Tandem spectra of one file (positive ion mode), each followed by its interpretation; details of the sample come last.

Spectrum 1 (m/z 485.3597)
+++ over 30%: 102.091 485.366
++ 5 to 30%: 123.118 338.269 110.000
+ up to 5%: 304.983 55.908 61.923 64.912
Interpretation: Tentative composition C26H49N2O6+. Observed at 1.0 min.
Chance of each structure for C26H48N2O6 [M+H]+: CC1(C)CC(OC(=O)CCC(=O)OC2CC(C)(C)N(CCO)C(C)(C)C2)CC(C)(C)N1CCO (16%); CC(O)N1C(C)(C)CC(OC(=O)CCC(=O)OC2CC(C)(C)N(C(C)O)C(C)(C)C2)CC1(C)C (5%); CCON1C(C)(C)CC(OC(=O)CCC(=O)OC2CC(C)(C)N(OCC)C(C)(C)C2)CC1(C)C (4%); something else (75%)
Peak formulas, by exact mass: m/z 102.091 C5H12NO+; m/z 338.269 C20H36NO3+

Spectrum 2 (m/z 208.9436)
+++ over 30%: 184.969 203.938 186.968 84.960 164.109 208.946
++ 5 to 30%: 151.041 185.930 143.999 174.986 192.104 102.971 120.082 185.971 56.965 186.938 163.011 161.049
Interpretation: Likely inorganic or metal-containing ion. Observed at 1.0 min.

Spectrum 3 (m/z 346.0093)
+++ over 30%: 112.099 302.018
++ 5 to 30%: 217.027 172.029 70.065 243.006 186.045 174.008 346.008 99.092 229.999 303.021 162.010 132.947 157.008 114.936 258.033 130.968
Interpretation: Mass differences fit CO2 to 302.018. Small ions: 99.092 C5H11N2+, 70.065 C4H8N+. Observed at 1.1 min.

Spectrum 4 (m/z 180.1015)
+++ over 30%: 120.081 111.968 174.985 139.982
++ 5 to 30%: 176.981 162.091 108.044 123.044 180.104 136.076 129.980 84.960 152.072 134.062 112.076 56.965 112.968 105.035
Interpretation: Ion C10H14NO2+, likely [M+H]+ of C10H13NO2; structure open. Observed at 1.1 min.
Peak formulas, by exact mass: m/z 108.044 C6H6NO+ (loss of C4H8O); m/z 112.076 C6H10NO+ (loss of C4H4O); m/z 120.081 C8H10N+ (loss of C2H4O2); m/z 123.044 C7H7O2+ (loss of C3H7N); m/z 136.076 C8H10NO+ (loss of C2H4O); m/z 162.091 C10H12NO+ (loss of H2O)

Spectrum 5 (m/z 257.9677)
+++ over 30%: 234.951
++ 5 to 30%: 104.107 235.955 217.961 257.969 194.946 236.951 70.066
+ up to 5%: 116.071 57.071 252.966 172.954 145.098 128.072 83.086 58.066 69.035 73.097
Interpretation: Likely inorganic or metal-containing ion. Observed at 1.1 min.

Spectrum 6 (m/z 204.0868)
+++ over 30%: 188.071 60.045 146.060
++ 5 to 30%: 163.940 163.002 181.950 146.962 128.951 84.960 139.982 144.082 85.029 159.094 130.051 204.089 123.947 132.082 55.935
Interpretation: Tentative composition C8H14NO5+. The call may need more than this one scan. Some main peaks are unassigned, so the spectrum may be mixed. Observed at 1.1 min.

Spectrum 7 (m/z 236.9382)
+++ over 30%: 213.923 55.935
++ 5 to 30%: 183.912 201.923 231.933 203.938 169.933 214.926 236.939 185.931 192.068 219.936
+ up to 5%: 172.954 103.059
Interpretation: Likely inorganic or metal-containing ion. Observed at 1.1 min.

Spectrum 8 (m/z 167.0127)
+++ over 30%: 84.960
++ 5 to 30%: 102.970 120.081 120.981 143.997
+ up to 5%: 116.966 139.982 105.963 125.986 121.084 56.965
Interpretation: Likely inorganic or metal-containing ion. Observed at 1.1 min.

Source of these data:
Sample origin: Homo sapiens
Acquired on: Q Exactive
Study design: Untargeted metabolomics of human plasma and stool samples to study the effect of sleep and circadian disruption. Runs include plasma and stool samples plus solvent blanks, methanol QC and standard mix runs.
Preparation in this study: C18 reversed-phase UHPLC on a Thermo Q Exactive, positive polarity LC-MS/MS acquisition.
Method: C18 RP-UHPLC, positive mode, Q Exactive
Material: blood plasma
Dataset: ONR HumanStudy
Keywords: Sleep
